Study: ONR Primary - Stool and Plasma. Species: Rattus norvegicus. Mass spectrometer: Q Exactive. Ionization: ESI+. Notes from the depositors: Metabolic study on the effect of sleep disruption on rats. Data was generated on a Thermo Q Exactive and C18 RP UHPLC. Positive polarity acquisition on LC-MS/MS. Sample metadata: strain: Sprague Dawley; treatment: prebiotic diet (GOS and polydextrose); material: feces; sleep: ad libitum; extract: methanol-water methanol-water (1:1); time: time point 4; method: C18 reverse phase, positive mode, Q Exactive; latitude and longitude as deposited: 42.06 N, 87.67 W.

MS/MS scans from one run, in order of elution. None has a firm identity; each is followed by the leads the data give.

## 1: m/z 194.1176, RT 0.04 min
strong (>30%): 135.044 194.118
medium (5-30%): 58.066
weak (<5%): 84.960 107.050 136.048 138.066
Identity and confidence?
Tentatively (4-carboxyphenyl)methyl-trimethylazanium, C[N+](C)(C)Cc1ccc(C(=O)O)cc1 (C11H16NO2, [M]+).
Candidates for C11H16NO2 [M]+, with the chance of each: (4-carboxyphenyl)methyl-trimethylazanium, C[N+](C)(C)Cc1ccc(C(=O)O)cc1 (58%); (3-carboxyphenyl)methyl-trimethylazanium, C[N+](C)(C)Cc1cccc(C(=O)O)c1 (6%); none of these (36%)
Peak formulas, by exact mass: 58.066 C3H8N+ (loss of C8H8O2); 135.044 C8H7O2+ (loss of C3H9N); 194.118 C11H16NO2+ (precursor)

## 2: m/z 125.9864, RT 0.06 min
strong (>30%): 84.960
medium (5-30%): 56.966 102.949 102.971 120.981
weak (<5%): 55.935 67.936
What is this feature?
Probably not a sample metabolite as such: calcium adduct ion, CaC3H4NO2+.

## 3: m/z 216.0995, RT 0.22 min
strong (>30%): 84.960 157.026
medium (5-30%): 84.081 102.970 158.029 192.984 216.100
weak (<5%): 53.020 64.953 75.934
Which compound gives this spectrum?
Ion formula probably C11H15NNaO2+.
Peak formulas, by exact mass: 84.081 C5H10N+ (loss of C6H5NaO2); 157.026 C8H6NaO2+ (loss of C3H9N); 216.100 C11H15NNaO2+ (precursor)

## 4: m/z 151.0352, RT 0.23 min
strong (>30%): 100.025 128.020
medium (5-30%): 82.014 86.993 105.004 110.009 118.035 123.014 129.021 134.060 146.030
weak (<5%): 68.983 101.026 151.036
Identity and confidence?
Probably not a sample metabolite as such: magnesium adduct ion, MgC5H7N2O2+.

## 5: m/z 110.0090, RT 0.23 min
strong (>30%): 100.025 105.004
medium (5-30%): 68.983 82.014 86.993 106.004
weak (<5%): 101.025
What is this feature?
Probably not a sample metabolite as such: magnesium adduct ion, MgC3H4NO2+.

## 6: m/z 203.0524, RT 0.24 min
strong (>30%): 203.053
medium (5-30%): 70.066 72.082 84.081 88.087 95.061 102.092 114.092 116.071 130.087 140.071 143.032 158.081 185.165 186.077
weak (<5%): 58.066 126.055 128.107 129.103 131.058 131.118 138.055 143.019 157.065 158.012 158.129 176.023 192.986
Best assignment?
Losses from the precursor: C2H4O2 to 143.032. Fragments with one fitting formula: 138.055 C7H8NO2+, 126.055 C6H8NO2+.

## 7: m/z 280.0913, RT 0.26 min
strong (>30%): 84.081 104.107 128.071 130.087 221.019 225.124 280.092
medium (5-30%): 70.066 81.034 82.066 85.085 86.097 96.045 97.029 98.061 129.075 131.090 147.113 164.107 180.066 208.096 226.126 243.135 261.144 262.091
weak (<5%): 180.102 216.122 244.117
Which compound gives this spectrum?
[M+Na]+ of C8H20NO6P; a weak lead is Glycero-3-phosphocholine, C[N+](C)(C)CCOP(=O)([O-])OCC(O)CO or something close to it.
Candidates for C8H20NO6P [M+Na]+, with the chance of each: Glycero-3-phosphocholine, C[N+](C)(C)CCOP(=O)([O-])OCC(O)CO (16%); none of these (84%)
Peak formulas, by exact mass: 70.066 C4H8N+; 81.034 C5H5O+ (loss of C3H15NNaO5P); 82.066 C5H8N+ (loss of C3H12NaO6P); 84.081 C5H10N+ (loss of C3H10NaO6P); 86.097 C5H12N+ (loss of C3H8NaO6P); 96.045 C5H6NO+ (loss of C3H14NaO5P); 97.029 C5H5O2+ (loss of C3H15NNaO4P); 98.061 C5H8NO+ (loss of C3H12NaO5P); 104.107 C5H14NO+ (loss of C3H6NaO5P); 128.071 C6H10NO2+ (loss of C2H10NaO4P); 130.087 C6H12NO2+ (loss of C2H8NaO4P); 221.019 C5H11NaO6P+ (loss of C3H9N); 280.092 C8H20NNaO6P+ (precursor)

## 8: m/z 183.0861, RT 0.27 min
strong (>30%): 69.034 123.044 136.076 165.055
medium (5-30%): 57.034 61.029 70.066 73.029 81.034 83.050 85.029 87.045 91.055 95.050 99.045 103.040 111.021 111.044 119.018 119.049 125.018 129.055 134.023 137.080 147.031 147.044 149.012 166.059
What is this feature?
Losses from the precursor: 3 H2O to 129.055. Fragments with one fitting formula: 95.050 C6H7O+, 91.055 C7H7+, 83.050 C5H7O+, 81.034 C5H5O+, 69.034 C4H5O+.

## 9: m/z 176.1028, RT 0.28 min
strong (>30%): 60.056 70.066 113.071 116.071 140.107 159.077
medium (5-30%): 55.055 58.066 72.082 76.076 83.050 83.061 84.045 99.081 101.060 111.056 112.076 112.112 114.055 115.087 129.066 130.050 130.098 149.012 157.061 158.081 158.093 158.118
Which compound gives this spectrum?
[M+H]+ of C6H13N3O3, probably Citrulline, NC(=O)NCCCC(N)C(=O)O. Class: Carboxylic acids and derivatives.
Candidates for C6H13N3O3 [M+H]+, with the chance of each: Citrulline, NC(=O)NCCCC(N)C(=O)O (87%); none of these (13%)
Peak formulas, by exact mass: 55.055 C4H7+ (loss of C2H7N3O3); 58.066 C3H8N+ (loss of C3H6N2O3); 70.066 C4H8N+ (loss of C2H6N2O3); 72.082 C4H10N+ (loss of C2H4N2O3); 76.076 C3H10NO+ (loss of C3H4N2O2); 83.050 C5H7O+ (loss of CH7N3O2); 83.061 C4H7N2+ (loss of C2H7NO3); 84.045 C4H6NO+ (loss of C2H8N2O2); 101.060 C5H9O2+ (loss of CH5N3O); 111.056 C5H7N2O+ (loss of CH7NO2); 113.071 C5H9N2O+ (loss of CH5NO2); 114.055 C5H8NO2+ (loss of CH6N2O); 115.087 C5H11N2O+ (loss of CH3NO2); 116.071 C5H10NO2+ from *CCCC(N)C(=O)O; 129.066 C5H9N2O2+ (loss of CH5NO); 130.050 C5H8NO3+ (loss of CH6N2); 130.098 C5H12N3O+ (loss of CH2O2); 158.093 C6H12N3O2+ (loss of H2O); 159.077 C6H11N2O3+ (loss of NH3)

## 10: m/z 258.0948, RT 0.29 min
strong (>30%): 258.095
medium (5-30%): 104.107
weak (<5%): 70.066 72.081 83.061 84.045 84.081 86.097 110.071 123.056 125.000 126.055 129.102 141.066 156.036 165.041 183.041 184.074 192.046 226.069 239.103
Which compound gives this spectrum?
[M+Na]+ of C9H17NO6; a weak lead is Methyl 2-acetamido-2-deoxy-glucopyranoside, COC1OC(CO)C(O)C(O)C1NC(C)=O or something close to it. Class: Organooxygen compounds. This ion alone may not settle the call.
Peak formulas, by exact mass: 70.066 C4H8N+ (loss of C5H9NaO6); 72.081 C4H10N+ (loss of C5H7NaO6); 84.045 C4H6NO+ (loss of C5H11NaO5); 84.081 C5H10N+ (loss of C4H7NaO6); 86.097 C5H12N+ (loss of C4H5NaO6); 104.107 C5H14NO+ (loss of C4H3NaO5); 126.055 C6H8NO2+ (loss of C3H9NaO4); 226.069 C8H13NNaO5+ (loss of CH4O); 258.095 C9H17NNaO6+ (precursor)

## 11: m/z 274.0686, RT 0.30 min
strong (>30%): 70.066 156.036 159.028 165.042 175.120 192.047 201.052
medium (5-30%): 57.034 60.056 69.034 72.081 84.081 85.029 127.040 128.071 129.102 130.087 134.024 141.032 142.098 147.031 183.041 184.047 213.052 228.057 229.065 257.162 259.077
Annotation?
Fragments with one fitting formula: 142.098 C6H12N3O+, 130.087 C6H12NO2+, 128.071 C6H10NO2+, 127.040 C6H7O3+, 85.029 C4H5O2+, 84.081 C5H10N+, 72.081 C4H10N+, 70.066 C4H8N+.

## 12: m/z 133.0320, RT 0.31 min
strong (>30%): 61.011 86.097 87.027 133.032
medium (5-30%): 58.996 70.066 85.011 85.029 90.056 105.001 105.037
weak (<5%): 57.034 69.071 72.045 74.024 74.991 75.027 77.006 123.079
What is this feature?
Losses from the precursor: CH2O2 to 87.027, CH4S to 85.029. Fragments with one fitting formula: 85.029 C4H5O2+.

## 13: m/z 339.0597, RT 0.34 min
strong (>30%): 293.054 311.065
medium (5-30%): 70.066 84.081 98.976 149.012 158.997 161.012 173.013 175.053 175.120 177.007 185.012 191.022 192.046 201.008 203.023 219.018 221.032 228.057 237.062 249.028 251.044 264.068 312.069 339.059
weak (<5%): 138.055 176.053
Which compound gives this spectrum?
Reads as metal adduct ion.

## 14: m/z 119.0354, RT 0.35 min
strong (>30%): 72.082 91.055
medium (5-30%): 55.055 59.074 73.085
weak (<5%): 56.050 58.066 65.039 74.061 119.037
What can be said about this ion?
Composition C5H3N4+; not identified further. This ion alone may not settle the call. Some main peaks are unassigned, so the spectrum may be mixed.

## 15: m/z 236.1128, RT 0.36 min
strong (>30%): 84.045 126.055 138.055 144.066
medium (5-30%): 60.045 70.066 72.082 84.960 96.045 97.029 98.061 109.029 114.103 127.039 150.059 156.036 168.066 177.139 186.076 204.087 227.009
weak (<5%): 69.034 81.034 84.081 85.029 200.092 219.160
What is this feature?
Likely Methyl 2-acetamido-2-deoxy-glucopyranoside, COC1OC(CO)C(O)C(O)C1NC(C)=O or a close isomer (C9H17NO6, [M+H]+). Class: Organooxygen compounds.
Candidates for C9H17NO6 [M+H]+, with the chance of each: Methyl 2-acetamido-2-deoxy-glucopyranoside, COC1OC(CO)C(O)C(O)C1NC(C)=O (29%); COC1OC(CO)C(O)C(NC(C)=O)C1O (4%); COC1OC(C(O)CO)C(O)C1NC(C)=O (3%); none of these (64%)
Peak formulas, by exact mass: 60.045 C2H6NO+ (loss of C7H12O5); 69.034 C4H5O+ (loss of C5H13NO5); 70.066 C4H8N+ (loss of C5H10O6); 72.082 C4H10N+ (loss of C5H8O6); 84.045 C4H6NO+ (loss of C5H12O5); 85.029 C4H5O2+ (loss of C5H13NO4); 96.045 C5H6NO+ (loss of C4H12O5); 97.029 C5H5O2+ (loss of C4H13NO4); 98.061 C5H8NO+ (loss of C4H10O5); 109.029 C6H5O2+ (loss of C3H13NO4); 126.055 C6H8NO2+ (loss of C3H10O4); 127.039 C6H7O3+ (loss of C3H11NO3); 138.055 C7H8NO2+ (loss of C2H10O4); 144.066 C6H10NO3+ (loss of C3H8O3); 168.066 C8H10NO3+ (loss of CH8O3); 186.076 C8H12NO4+ (loss of CH6O2); 204.087 C8H14NO5+ (loss of CH4O)
